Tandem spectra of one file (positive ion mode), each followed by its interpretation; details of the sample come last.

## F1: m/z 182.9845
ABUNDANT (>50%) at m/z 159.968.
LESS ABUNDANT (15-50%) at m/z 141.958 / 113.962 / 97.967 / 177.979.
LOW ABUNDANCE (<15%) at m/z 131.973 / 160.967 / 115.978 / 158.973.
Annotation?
Likely inorganic or metal-containing ion. Elutes at 14.9 min.

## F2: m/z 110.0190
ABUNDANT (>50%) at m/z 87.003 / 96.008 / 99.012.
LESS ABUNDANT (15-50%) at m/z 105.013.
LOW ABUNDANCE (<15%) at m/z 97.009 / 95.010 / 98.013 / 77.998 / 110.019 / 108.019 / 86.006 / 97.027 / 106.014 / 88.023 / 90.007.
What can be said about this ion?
Probably not a sample metabolite as such: magnesium adduct ion, MgC2H7O2Na+. Elutes at 14.8 min.

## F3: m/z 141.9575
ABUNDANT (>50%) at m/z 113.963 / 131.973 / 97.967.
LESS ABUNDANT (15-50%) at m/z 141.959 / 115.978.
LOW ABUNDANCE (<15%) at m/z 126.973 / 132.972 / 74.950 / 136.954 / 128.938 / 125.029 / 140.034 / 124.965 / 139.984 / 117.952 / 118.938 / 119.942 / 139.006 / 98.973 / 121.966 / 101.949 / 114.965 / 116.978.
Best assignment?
Likely inorganic or metal-containing ion. Elutes at 14.8 min.

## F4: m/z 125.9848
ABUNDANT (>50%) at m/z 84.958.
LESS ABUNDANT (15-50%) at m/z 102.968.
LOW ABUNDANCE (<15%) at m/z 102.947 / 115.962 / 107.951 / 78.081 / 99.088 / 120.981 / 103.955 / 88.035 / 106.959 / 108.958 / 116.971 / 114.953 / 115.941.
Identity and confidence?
Probably not a sample metabolite as such: calcium adduct ion, CaC3H4NO2+. Elutes at 14.9 min.

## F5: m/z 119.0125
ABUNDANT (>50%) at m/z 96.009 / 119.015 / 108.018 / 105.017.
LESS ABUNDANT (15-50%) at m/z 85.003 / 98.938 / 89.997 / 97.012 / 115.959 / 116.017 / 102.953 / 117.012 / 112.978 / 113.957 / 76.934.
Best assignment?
Unassigned. Elutes at 14.9 min.

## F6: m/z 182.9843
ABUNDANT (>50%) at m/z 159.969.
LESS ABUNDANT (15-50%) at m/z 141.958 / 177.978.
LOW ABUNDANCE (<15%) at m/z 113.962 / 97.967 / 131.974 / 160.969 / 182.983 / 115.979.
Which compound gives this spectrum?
Likely inorganic or metal-containing ion. Elutes at 14.9 min.

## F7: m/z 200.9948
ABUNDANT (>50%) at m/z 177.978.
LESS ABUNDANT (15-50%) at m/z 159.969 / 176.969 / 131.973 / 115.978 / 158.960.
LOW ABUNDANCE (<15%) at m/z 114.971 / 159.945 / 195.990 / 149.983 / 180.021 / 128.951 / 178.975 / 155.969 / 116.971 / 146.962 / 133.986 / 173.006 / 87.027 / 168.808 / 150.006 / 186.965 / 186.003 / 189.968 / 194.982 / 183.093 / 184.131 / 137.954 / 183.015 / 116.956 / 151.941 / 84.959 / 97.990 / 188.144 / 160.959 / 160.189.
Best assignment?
Likely inorganic or metal-containing ion. Elutes at 14.9 min.

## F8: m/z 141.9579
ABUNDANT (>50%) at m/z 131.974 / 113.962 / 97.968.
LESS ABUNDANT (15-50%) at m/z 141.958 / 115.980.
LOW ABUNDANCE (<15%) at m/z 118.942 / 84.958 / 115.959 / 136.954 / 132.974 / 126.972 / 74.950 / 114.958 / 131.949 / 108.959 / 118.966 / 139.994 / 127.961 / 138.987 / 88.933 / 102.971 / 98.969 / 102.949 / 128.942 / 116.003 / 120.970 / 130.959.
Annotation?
Likely inorganic or metal-containing ion. Elutes at 14.8 min.

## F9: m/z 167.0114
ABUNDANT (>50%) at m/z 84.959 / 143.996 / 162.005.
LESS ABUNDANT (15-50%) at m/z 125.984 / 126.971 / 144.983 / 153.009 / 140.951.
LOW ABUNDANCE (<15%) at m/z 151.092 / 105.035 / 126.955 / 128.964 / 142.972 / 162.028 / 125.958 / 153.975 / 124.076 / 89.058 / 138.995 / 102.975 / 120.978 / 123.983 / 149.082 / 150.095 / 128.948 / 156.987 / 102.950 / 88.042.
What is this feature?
Probably not a sample metabolite as such: calcium adduct ion, CaC5H7N2O2+. Elutes at 14.9 min.

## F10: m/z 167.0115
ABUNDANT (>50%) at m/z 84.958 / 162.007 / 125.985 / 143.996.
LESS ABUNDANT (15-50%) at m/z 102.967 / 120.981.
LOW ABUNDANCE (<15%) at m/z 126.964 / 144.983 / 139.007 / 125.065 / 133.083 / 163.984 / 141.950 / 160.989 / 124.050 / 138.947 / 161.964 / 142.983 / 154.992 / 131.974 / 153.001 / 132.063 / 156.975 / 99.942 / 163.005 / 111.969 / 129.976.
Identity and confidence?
Likely inorganic or metal-containing ion. Elutes at 14.9 min.

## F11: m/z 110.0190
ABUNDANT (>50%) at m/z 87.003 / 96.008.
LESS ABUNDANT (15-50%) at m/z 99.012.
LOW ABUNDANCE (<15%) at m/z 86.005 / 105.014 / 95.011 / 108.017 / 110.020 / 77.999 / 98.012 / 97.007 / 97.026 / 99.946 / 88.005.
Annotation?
Probably not a sample metabolite as such: magnesium adduct ion, MgC2H7O2Na+. Elutes at 14.8 min.

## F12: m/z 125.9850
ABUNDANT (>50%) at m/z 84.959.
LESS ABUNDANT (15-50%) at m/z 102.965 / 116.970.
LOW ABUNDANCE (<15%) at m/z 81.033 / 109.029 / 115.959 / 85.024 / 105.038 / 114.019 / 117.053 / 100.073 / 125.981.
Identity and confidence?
Likely inorganic or metal-containing ion. Elutes at 14.9 min.

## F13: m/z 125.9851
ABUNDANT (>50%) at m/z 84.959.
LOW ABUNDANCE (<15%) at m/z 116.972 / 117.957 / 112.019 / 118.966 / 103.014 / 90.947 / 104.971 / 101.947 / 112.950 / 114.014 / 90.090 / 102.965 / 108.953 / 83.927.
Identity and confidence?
Likely inorganic or metal-containing ion. Elutes at 14.9 min.

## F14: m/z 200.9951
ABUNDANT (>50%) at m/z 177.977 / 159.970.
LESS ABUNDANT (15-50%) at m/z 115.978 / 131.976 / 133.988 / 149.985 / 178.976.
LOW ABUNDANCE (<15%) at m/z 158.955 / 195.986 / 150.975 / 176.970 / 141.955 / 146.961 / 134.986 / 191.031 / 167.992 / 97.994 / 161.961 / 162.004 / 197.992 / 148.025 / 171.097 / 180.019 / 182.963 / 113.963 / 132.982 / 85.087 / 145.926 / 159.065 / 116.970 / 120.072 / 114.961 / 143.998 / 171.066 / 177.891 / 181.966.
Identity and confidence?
Likely inorganic or metal-containing ion. Elutes at 14.9 min.

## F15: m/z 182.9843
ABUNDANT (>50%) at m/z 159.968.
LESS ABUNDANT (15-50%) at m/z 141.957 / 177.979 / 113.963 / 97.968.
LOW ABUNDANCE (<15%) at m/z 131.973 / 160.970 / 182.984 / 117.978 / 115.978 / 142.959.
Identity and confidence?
Likely inorganic or metal-containing ion. Elutes at 14.9 min.

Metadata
Sample origin: Homo sapiens
Mass spectrometer: maXis
Method: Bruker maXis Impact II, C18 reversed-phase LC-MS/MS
Clinical group: cystic fibrosis
Extract: ethyl acetate and methanol
Material: sputum
Dataset: Longitudinal CF Sputum Samples
